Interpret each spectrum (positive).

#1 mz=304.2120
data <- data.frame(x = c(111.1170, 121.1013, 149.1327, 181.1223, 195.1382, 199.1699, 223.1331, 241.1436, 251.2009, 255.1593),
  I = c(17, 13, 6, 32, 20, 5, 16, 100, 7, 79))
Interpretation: Ion C15H30NO5+, likely [M+NH4]+ of C15H26O5; structure open. (p = 0.74). Observed at 18.8 min.
Peak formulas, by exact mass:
255.1593 C14H23O4+ loss of CH7NO
241.1436 C13H21O4+ loss of C2H9NO
223.1331 C13H19O3+ loss of C2H11NO2
199.1699 C12H23O2+
195.1382 C12H19O2+
149.1327 C11H17+
111.1170 C8H15+

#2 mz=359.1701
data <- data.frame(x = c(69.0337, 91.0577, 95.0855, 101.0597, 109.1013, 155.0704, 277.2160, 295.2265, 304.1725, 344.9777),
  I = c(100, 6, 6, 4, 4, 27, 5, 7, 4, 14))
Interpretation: Ranked ion formulas (unconfirmed): C17H27O8+ (score 0.52, explains 54%). Top candidate: [M+H]+ of C17H26O8. Assuming C17H27O8+: main product ions: 155.0704 C8H11O3+, 101.0597 C5H9O2+, 95.0855 C7H11+, 69.0337 C4H5O+. Observed at 18.7 min.

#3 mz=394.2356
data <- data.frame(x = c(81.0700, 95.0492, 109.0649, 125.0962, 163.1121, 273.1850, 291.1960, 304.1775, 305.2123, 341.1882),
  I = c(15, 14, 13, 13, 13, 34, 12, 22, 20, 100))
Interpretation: Fragments with one fitting formula: 163.1121 C11H15O+, 125.0962 C8H13O+, 109.0649 C7H9O+, 95.0492 C6H7O+, 81.0700 C6H9+. Ranked ion formulas (unconfirmed): C18H37NO6P+ (score 0.19, explains 79%). Observed at 18.4 min.

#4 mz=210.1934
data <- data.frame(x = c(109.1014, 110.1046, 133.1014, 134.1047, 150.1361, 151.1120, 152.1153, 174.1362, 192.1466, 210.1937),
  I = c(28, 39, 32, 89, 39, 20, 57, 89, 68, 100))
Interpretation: Ion formula C14H25O+; adduct and structure open. What was isolated is the M+1 isotope of that ion. Observed at 18.6 min.

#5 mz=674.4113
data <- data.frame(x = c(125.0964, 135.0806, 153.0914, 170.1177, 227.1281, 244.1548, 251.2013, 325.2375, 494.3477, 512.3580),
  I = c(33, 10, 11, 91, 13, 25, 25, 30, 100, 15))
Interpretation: Ion formula probably C34H60NO12+. (p = 0.59). Observed at 18.4 min.
Peak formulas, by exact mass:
512.3580 C28H50NO7+
494.3477 C28H48NO6+
325.2375 C19H33O4+
251.2013 C16H27O2+
244.1548 C12H22NO4+
227.1281 C12H19O4+
170.1177 C9H16NO2+
153.0914 C9H13O2+
135.0806 C9H11O+
125.0964 C8H13O+

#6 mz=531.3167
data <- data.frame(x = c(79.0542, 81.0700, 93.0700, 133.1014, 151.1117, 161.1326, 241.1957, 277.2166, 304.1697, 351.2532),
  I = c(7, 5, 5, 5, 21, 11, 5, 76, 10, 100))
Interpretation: A weak lead: MGMG 18:3;O, C27H46O10, [M+H]+. (p = 0.59). Observed at 18.8 min.
Peak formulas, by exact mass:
351.2532 C21H35O4+
277.2166 C18H29O2+
241.1957 C18H25+
161.1326 C12H17+
151.1117 C10H15O+
133.1014 C10H13+
93.0700 C7H9+
81.0700 C6H9+
79.0542 C6H7+

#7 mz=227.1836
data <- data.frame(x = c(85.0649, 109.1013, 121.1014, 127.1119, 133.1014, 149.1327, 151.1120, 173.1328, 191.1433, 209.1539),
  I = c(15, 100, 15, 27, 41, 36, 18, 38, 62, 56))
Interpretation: Ion C13H24NO2+, likely [M+NH4]+ of C13H20O2; structure open. What was isolated is the M+1 isotope of that ion. (p = 0.91). Observed at 18.6 min.

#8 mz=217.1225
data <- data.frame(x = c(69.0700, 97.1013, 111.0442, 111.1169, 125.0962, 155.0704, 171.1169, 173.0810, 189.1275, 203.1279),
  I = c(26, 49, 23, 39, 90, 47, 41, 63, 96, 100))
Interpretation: Ion formula C14H17O2+; adduct and structure open. (p = 0.99). Observed at 19.0 min.
Peak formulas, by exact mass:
189.1275 C13H17O+ loss of CO
171.1169 C13H15+ loss of CH2O2
125.0962 C8H13O+ loss of C6H4O
111.0442 C6H7O2+
97.1013 C7H13+
69.0700 C5H9+

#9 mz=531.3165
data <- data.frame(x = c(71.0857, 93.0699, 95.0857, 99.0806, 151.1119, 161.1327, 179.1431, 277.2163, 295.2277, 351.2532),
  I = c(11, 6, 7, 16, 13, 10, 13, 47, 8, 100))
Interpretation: A weak lead: MGMG 18:3;O, C27H46O10, [M+H]+. (p = 0.57). Observed at 18.4 min.
Peak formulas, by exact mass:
351.2532 C21H35O4+
295.2277 C18H31O3+
277.2163 C18H29O2+
179.1431 C12H19O+
161.1327 C12H17+
151.1119 C10H15O+
99.0806 C6H11O+
95.0857 C7H11+
93.0699 C7H9+
71.0857 C5H11+

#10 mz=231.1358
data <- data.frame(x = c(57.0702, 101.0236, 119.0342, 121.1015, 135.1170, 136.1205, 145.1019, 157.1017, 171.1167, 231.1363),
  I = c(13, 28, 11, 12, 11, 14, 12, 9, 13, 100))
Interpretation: Ion formula C13H20NaO2+; adduct and structure open. Another ion of the same compound would help confirm this. (p = 0.98). Observed at 18.5 min.
Peak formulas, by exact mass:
231.1363 precursor
171.1167 C13H15+ loss of H5NaO2
157.1017 C12H13+ loss of CH7NaO2
145.1019 C11H13+ loss of C2H7NaO2
135.1170 C10H15+ loss of C3H5NaO2
57.0702 C4H9+

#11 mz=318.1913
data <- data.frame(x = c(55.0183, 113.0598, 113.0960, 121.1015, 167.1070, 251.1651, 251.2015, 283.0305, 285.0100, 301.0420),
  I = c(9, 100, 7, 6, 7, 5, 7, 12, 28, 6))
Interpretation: Ranked ion formulas (unconfirmed): C15H28NO6+ (score 0.59, explains 51%). Top candidate: [M+H]+ of C15H27NO6. Assuming C15H28NO6+: fragment formulas: 167.1070 C10H15O2+, 113.0960 C7H13O+, 113.0598 C6H9O2+, 55.0183 C3H3O+. Observed at 18.6 min.

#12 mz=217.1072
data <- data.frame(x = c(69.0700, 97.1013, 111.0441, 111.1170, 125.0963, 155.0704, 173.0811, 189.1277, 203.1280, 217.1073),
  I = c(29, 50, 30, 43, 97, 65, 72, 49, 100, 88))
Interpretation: Ion C10H17O5+, likely [M+H]+ of C10H16O5; structure open. (p = 0.78). Observed at 19.0 min.
Possible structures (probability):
Lactone G (AA-DEG), O=C1CCCCC(=O)OCCOCCO1 as [M+H]+ (12%)
bis(2-hydroxyethyl) hexanedioate, O=C(CCCCC(=O)OCCO)OCCO as [M+H-H2O]+ (5%)
6-[2-(2-hydroxyethoxy)ethoxy]-6-oxohexanoic acid, O=C(O)CCCCC(=O)OCCOCCO as [M+H-H2O]+ (4%)
other (79%)
Peak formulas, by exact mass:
217.1073 precursor
173.0811 C8H13O4+ loss of C2H4O
155.0704 C8H11O3+ loss of C2H6O2
125.0963 C8H13O+ loss of C2H4O4
111.1170 C8H15+
111.0441 C6H7O2+
97.1013 C7H13+
69.0700 C5H9+

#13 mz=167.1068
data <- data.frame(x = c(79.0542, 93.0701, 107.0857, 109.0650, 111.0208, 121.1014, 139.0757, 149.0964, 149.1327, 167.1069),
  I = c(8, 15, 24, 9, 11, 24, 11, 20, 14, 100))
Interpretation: Ion C10H15O2+, likely [M+H]+ of C10H14O2; structure open. (p = 0.80). Observed at 18.5 min.
Peak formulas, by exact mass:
167.1069 precursor
149.0964 C10H13O+ loss of H2O
139.0757 C8H11O2+ loss of C2H4
109.0650 C7H9O+ loss of C3H6O
107.0857 C8H11+ loss of C2H4O2
93.0701 C7H9+ loss of C3H6O2
79.0542 C6H7+ loss of C4H8O2

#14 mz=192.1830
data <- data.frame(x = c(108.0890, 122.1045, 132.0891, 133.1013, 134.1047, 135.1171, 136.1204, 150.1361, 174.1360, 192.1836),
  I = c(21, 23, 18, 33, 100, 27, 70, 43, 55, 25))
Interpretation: Ion formula C14H23+; adduct and structure open. What was isolated is the M+1 isotope of that ion. Observed at 18.6 min.

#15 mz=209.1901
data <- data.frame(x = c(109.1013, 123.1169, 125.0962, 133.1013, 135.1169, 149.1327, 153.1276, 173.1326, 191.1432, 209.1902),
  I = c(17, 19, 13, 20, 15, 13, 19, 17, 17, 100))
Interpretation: Ion formula C14H25O+; adduct and structure open. (p = 1.00). Observed at 19.0 min.
Peak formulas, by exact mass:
209.1902 precursor
153.1276 C10H17O+ loss of C4H8
149.1327 C11H17+ loss of C3H8O
135.1169 C10H15+ loss of C4H10O
125.0962 C8H13O+ loss of C6H12
123.1169 C9H15+ loss of C5H10O
109.1013 C8H13+

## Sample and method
Listed for the study as a whole: Synechococcus, environmental samples
Instrument: Q Exactive HF
Preparation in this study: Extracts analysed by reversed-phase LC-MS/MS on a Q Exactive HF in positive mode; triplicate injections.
This injection: method: positive mode LC-MS/MS, Q Exactive HF; material: algae extract
Project: DOM Interlab-LCMS 2021 - Lab24
